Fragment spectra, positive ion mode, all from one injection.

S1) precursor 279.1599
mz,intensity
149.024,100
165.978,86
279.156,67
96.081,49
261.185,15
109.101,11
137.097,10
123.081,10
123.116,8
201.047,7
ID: The ion is C16H23O4+. A better scan would help confirm this. Observed at 3.6 min.

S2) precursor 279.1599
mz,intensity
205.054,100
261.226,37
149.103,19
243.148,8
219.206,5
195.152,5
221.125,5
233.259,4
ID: The ion is C16H23O4+. A better scan would help confirm this. Some main peaks are unassigned, so the spectrum may be mixed. Observed at 3.6 min.

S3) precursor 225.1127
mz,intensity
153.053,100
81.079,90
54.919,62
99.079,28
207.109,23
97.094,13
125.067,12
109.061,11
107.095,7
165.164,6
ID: Tentative composition C12H17O4+. A better scan would help confirm this. Some main peaks are unassigned, so the spectrum may be mixed. Observed at 3.6 min.

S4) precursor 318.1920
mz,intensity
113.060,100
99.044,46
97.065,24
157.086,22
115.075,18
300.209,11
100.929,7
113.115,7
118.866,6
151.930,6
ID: Tentative composition C15H28NO6+. A better scan would help confirm this. Observed at 3.6 min.

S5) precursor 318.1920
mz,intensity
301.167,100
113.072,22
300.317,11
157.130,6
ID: Tentative composition C15H28NO6+. A better scan would help confirm this. Observed at 3.7 min.

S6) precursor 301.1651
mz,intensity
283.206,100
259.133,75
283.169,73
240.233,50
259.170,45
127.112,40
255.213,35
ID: Tentative composition C15H25O6+. This ion alone may not settle the call. Observed at 3.7 min.

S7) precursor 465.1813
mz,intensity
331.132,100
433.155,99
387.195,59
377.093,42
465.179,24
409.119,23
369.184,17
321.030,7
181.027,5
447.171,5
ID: Precursor loses CH4O to 433.155, C4H8 to 409.119. Ranked ion formulas (unconfirmed): C20H35O8P2+ (98% of fragment height). The first would be C20H34O8P2 as [M+H]+. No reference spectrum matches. Observed at 3.7 min.

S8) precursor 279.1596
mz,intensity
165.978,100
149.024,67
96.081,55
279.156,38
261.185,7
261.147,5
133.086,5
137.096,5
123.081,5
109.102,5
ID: The ion is C16H23O4+. A better scan would help confirm this. Observed at 3.7 min.

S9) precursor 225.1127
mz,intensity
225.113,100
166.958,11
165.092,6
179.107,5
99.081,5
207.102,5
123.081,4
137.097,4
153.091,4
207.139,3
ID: Precursor loses H2O to 207.102, CH2O2 to 179.107, C2H4O2 to 165.092. C12H17O4+; most likely C12H16O4 as [M+H]+. No structure assigned. Observed at 3.8 min.

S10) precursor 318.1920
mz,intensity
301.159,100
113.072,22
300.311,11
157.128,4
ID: The ion is C15H28NO6+. A better scan would help confirm this. Some main peaks are unassigned, so the spectrum may be mixed. Observed at 3.8 min.

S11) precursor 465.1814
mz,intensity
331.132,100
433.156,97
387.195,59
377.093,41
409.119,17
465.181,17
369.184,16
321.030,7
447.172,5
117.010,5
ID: Precursor loses CH4O to 433.156, C4H8 to 409.119. Ranked ion formulas (unconfirmed): C20H35O8P2+ (98% of fragment height). The first would be C20H34O8P2 as [M+H]+. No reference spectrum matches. Observed at 3.8 min.

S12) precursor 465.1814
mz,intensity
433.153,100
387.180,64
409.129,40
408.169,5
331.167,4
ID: Ranked ion formulas (unconfirmed): C21H29N4O6S+ (79% of fragment height). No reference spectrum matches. Observed at 3.8 min.

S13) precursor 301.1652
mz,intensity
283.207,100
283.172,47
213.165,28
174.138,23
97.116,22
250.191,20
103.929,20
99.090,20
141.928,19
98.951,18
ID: The ion is C15H25O6+. This ion alone may not settle the call. Observed at 3.8 min.

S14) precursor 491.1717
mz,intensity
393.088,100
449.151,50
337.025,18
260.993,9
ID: No confident formula. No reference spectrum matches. Observed at 3.9 min.

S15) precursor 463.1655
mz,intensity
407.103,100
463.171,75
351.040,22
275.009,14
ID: Precursor loses C4H8 to 407.103. Ranked ion formulas (unconfirmed): C21H27N4O6S+ (100% of fragment height); C29H23N2O4+ (95% of fragment height). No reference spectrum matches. Observed at 4.0 min.

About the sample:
Sample origin: Homo sapiens
MS platform: LTQ Velos ETD
Preparation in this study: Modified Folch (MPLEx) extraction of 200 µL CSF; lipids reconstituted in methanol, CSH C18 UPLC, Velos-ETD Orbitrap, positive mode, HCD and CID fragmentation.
Material: cerebrospinal fluid
Clinical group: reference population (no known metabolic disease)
Method: lipidomics LC-MS/MS positive mode
Project: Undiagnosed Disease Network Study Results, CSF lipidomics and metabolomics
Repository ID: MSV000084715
